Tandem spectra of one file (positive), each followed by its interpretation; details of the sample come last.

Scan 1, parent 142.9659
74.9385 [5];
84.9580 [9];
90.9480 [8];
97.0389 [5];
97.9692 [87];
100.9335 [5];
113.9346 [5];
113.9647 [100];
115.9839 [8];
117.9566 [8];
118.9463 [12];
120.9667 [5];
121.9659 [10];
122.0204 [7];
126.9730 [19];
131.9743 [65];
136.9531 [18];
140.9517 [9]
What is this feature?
Reads as inorganic or metal-containing ion. (p = 0.80). Retention time: 15.0 min.

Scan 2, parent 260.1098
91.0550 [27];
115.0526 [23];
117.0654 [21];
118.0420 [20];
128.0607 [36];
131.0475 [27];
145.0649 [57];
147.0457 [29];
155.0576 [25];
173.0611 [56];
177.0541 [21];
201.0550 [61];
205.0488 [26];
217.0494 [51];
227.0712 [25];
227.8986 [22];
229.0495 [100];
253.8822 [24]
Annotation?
Small ions: 117.0654 C4H9N2O2+, 91.0550 C7H7+. Retention time: 15.0 min.

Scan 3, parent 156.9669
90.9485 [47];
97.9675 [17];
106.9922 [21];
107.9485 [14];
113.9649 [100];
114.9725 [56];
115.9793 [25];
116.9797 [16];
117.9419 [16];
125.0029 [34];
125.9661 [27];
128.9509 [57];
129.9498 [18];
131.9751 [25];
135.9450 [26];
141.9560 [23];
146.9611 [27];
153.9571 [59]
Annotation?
Reads as inorganic or metal-containing ion. (p = 0.80). Retention time: 15.0 min.

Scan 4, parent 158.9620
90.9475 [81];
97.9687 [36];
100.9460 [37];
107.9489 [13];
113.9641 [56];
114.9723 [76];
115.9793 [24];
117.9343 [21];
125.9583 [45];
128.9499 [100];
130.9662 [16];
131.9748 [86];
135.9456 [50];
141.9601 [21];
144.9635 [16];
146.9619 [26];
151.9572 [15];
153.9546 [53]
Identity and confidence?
Reads as inorganic or metal-containing ion. (p = 0.80). Retention time: 15.0 min.

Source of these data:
Species: Citrus sinensis
Acquired on: maXis 4G
Study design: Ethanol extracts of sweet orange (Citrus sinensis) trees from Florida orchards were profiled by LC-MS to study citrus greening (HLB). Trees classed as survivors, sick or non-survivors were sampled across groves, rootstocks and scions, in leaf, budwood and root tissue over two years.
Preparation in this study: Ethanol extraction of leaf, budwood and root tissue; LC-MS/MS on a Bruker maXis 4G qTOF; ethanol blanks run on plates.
Extract: ethanol
Genotype: rootstock Swingle
Setting: orchard grove
Material: Roots
Strain: Valencia scion
Disease rating: 2.5
Title: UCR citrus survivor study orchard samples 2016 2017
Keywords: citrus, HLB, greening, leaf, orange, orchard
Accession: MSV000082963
